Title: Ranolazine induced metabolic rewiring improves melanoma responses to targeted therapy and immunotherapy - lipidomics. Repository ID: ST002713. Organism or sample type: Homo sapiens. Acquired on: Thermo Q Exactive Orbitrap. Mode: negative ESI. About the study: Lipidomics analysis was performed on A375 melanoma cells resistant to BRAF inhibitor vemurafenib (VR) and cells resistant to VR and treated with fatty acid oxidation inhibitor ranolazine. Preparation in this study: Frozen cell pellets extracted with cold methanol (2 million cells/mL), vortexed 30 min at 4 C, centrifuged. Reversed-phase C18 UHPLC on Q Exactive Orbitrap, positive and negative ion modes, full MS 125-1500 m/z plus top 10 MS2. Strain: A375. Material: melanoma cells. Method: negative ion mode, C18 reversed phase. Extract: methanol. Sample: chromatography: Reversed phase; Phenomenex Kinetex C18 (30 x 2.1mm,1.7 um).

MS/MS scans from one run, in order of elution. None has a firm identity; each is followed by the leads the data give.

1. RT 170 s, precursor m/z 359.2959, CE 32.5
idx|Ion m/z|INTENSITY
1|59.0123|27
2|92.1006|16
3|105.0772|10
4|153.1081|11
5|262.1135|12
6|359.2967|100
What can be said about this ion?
Ion formula probably C24H39O2-.

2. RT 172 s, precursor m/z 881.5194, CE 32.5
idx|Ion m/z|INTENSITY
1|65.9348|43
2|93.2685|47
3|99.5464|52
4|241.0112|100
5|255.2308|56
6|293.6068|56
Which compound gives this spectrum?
Likely the lipid PI 38:6 (C47H79O13P, [M-H]-). Some main peaks are unassigned, so the spectrum may be mixed.

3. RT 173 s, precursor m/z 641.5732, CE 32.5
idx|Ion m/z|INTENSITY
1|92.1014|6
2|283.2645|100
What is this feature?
Composition C39H77O6-; not identified further. A better scan would help confirm this.
Annotated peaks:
- m/z 283.2645 C18H35O2-

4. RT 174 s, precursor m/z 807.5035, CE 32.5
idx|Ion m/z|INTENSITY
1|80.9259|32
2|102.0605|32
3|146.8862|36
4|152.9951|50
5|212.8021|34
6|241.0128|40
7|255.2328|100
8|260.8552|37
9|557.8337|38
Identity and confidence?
Likely formula C41H77O13P ([M-H]-, ion C41H76O13P-).

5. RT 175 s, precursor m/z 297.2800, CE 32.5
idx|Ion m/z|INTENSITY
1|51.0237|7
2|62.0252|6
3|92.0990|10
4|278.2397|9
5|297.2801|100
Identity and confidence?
Ion formula probably C19H37O2-. The spectrum may be mixed.

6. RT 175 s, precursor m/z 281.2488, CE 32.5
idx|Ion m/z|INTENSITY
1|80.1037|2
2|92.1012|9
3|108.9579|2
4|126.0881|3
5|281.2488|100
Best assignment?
Composition C18H33O2-; not identified further. May be an in-source fragment.

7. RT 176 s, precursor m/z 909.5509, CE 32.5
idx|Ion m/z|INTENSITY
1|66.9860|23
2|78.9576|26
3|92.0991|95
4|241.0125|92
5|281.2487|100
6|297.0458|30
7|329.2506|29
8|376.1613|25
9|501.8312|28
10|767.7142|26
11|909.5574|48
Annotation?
Likely formula C49H83O13P ([M-H]-, ion C49H82O13P-).

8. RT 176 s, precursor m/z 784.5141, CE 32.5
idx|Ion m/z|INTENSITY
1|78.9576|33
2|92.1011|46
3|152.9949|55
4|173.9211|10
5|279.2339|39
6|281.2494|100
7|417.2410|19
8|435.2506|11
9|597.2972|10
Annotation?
Composition C42H75NO10P-; not identified further.
